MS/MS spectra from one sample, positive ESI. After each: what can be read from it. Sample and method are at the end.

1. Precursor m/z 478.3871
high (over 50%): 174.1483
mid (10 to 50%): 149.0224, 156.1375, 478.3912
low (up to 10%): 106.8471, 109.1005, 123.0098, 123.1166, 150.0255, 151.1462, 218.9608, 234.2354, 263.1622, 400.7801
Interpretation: Tentative composition C29H52NO4+. A better scan would help confirm this. RT 39.3 min.
Fragment ions: m/z 478.3912 C29H52NO4+ precursor; m/z 263.1622 C16H23O3+; m/z 174.1483 C9H20NO2+; m/z 156.1375 C9H18NO+; m/z 149.0224 C8H5O3+; m/z 123.1166 C9H15+; m/z 109.1005 C8H13+

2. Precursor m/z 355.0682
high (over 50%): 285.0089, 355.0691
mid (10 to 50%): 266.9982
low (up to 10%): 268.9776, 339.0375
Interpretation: Reads as siloxane background ion. RT 39.4 min.

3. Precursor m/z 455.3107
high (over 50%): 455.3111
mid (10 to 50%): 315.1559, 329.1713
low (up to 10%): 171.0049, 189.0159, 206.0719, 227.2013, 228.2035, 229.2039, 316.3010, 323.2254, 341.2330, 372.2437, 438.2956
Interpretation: Likely formula C27H44O4 ([M+Na]+, ion C27H44NaO4+). RT 39.5 min.
Fragment ions: m/z 455.3111 C27H44NaO4+ precursor; m/z 329.1713 C18H26NaO4+; m/z 315.1559 C17H24NaO4+; m/z 227.2013 C14H27O2+; m/z 189.0159 C8H6NaO4+
Chance of each structure for C27H44O4 [M+Na]+: 2-O-decyl 1-O-nonyl benzene-1,2-dicarboxylate, CCCCCCCCCCOC(=O)c1ccccc1C(=O)OCCCCCCCCC, p=0.45; CC(C)CCCCCCCOC(=O)c1ccccc1C(=O)OCCCCCCC(C)C, p=0.08; 2-O-(8-methylnonyl) 1-O-nonyl benzene-1,2-dicarboxylate, CCCCCCCCCOC(=O)c1ccccc1C(=O)OCCCCCCCC(C)C, p=0.05; 1-O-decyl 2-O-(7-methyloctyl) benzene-1,2-dicarboxylate, CCCCCCCCCCOC(=O)c1ccccc1C(=O)OCCCCCCC(C)C, p=0.03; other, p=0.39

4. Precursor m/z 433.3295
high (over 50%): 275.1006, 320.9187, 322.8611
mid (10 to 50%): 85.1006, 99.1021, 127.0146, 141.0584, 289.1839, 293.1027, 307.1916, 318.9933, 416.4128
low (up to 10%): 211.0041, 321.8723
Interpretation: Tentative composition C27H45O4+. Another ion of the same compound would help confirm this. Much of the strong signal is not assigned to this ion. RT 39.5 min.

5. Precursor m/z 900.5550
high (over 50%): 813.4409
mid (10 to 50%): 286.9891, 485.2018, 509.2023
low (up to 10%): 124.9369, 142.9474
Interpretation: Tentative composition C47H83NO13P+. Another ion of the same compound would help confirm this. RT 39.6 min.

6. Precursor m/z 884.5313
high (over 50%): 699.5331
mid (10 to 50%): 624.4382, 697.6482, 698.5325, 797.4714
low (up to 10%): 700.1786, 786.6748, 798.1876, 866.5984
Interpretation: A weak lead: PI 38:6, C47H79O13P, [M+H]+. What was isolated is the M+1 isotope of that ion. RT 39.6 min.

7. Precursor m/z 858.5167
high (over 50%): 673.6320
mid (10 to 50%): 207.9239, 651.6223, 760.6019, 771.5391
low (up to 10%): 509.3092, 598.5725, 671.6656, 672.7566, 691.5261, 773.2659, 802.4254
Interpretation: The ion is C46H78NNaO10P+. A better scan would help confirm this. Much of the strong signal is not assigned to this ion. RT 39.6 min.

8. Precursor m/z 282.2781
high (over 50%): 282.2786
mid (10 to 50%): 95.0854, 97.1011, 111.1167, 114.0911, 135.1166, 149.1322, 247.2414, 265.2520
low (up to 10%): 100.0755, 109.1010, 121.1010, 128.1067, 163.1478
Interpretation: A weak lead: FA 18:1 amide, C18H35NO, [M+H]+. RT 39.7 min.
Fragment ions: m/z 282.2786 C18H36NO+ precursor; m/z 265.2520 C18H33O+; m/z 247.2414 C18H31+; m/z 149.1322 C11H17+; m/z 135.1166 C10H15+; m/z 128.1067 C7H14NO+; m/z 121.1010 C9H13+; m/z 114.0911 C6H12NO+; m/z 111.1167 C8H15+; m/z 109.1010 C8H13+; m/z 100.0755 C5H10NO+; m/z 97.1011 C7H13+; m/z 95.0854 C7H11+

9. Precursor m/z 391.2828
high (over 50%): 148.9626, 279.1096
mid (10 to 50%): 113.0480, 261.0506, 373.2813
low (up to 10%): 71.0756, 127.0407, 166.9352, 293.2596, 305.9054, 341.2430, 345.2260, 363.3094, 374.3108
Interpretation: Tentative composition C24H39O4+. A better scan would help confirm this. Much of the strong signal is not assigned to this ion. RT 39.7 min.

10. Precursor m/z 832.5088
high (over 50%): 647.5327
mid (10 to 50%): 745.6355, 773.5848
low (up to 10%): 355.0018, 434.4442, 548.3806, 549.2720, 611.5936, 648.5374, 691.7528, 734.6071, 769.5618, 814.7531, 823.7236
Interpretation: The ion is C46H75NO10P+. A better scan would help confirm this. RT 39.8 min.

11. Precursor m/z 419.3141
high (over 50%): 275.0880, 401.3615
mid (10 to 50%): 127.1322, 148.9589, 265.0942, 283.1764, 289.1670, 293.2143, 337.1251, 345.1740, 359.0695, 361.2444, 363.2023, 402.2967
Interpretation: The ion is C26H43O4+. A better scan would help confirm this. Much of the strong signal is not assigned to this ion. RT 40.0 min.

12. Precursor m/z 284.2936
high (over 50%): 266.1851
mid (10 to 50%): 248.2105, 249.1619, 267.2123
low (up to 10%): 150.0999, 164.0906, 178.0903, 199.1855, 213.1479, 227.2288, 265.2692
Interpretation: Tentative composition C18H38NO+. Much of the strong signal is not assigned to this ion. RT 40.1 min.

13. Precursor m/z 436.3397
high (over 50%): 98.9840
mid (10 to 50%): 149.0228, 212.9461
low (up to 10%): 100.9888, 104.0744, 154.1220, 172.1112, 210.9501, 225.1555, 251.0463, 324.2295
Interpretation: Tentative composition C26H46NO4+. Much of the strong signal is not assigned to this ion. RT 40.1 min.

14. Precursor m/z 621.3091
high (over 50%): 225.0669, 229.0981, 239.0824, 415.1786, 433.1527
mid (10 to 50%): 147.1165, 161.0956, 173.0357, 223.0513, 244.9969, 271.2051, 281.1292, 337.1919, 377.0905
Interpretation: Tentative composition C33H51O7P2+. RT 40.1 min.
Fragment ions: m/z 433.1527 C19H31O7P2+; m/z 415.1786 C20H33O5P2+; m/z 377.0905 C15H23O7P2+; m/z 337.1919 C19H30O3P+; m/z 281.1292 C15H22O3P+; m/z 271.2051 C19H27O+; m/z 244.9969 C5H11O7P2+; m/z 239.0824 C12H16O3P+; m/z 229.0981 C11H18O3P+; m/z 225.0669 C11H14O3P+; m/z 223.0513 C11H12O3P+; m/z 173.0357 C7H10O3P+; m/z 161.0956 C11H13O+; m/z 147.1165 C11H15+

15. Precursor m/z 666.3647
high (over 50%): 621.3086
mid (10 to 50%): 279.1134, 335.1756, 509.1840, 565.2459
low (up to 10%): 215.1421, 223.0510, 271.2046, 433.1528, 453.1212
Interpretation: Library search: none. Candidate ion formulas, none certain: C29H57NNaO14+ (score 0.09, explains 100%). Mass differences fit C2H7N to 621.3086. RT 40.2 min.

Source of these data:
Organism: Mus musculus
Acquired on: LTQ Orbitrap Velos
Preparation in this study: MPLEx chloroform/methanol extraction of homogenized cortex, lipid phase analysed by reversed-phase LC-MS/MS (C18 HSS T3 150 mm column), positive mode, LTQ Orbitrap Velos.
Time: 1 days
Strain: C57BL/6J
Extract: MPLEx chloroform/methanol, lipid phase
Material: brain cortex
Treatment: mock (PBS)
Method: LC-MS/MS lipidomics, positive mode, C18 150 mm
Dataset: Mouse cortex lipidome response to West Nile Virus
Keywords: omics, lipidomics, WNV
